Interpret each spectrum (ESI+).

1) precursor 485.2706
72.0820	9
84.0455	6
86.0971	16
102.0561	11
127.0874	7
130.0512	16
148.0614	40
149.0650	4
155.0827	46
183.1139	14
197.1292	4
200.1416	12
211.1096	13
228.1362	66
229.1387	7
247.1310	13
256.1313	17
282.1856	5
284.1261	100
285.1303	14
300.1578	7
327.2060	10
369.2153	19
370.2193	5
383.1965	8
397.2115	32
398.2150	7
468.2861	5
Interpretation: Low-mass fragments fit 102.0561 C4H8NO2+, 86.0971 C5H12N+, 84.0455 C4H6NO+, 72.0820 C4H10N+. Possible markers: 86.0971 (leucine or isoleucine immonium). Retention 3.9 min.

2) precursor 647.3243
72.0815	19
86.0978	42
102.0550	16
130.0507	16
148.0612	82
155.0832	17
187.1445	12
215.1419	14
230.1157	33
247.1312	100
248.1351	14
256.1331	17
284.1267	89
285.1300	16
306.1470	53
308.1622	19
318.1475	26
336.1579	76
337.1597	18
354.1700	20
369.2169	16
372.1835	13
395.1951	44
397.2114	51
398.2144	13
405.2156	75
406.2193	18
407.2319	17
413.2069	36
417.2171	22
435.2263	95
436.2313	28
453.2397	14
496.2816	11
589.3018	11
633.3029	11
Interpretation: Low-mass fragments fit 102.0550 C4H8NO2+, 86.0978 C5H12N+, 72.0815 C4H10N+. Possible markers: 86.0978 (leucine or isoleucine immonium). Retention 3.9 min.

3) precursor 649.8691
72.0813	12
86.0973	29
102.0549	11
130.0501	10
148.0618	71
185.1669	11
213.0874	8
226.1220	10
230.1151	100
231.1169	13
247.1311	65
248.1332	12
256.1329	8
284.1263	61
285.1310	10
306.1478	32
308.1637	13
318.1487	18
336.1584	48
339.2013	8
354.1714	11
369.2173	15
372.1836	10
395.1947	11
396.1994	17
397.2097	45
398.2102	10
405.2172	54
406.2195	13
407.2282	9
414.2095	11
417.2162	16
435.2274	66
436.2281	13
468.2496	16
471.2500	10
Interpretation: Low-mass fragments fit 102.0549 C4H8NO2+, 86.0973 C5H12N+, 72.0813 C4H10N+. Possible markers: 86.0973 (leucine or isoleucine immonium). Retention 3.9 min.

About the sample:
Source given for the study: food metagenome
Acquired on: maXis
Preparation in this study: Standard ethanol extraction of food; C18 reversed-phase UHPLC, Bruker maXis Impact, positive polarity LC-MS/MS.
Study design: Untargeted metabolomics of a plate of diverse complex foods from the Global FoodOmics project, extracted with ethanol. The runs cover many different foods with no controlled comparison, plus solvent blanks and a standard mix.
Method: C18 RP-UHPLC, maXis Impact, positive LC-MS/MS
Extract: ethanol
Material: Sour_cream
Study: GFOP - Food - Plate13 complex
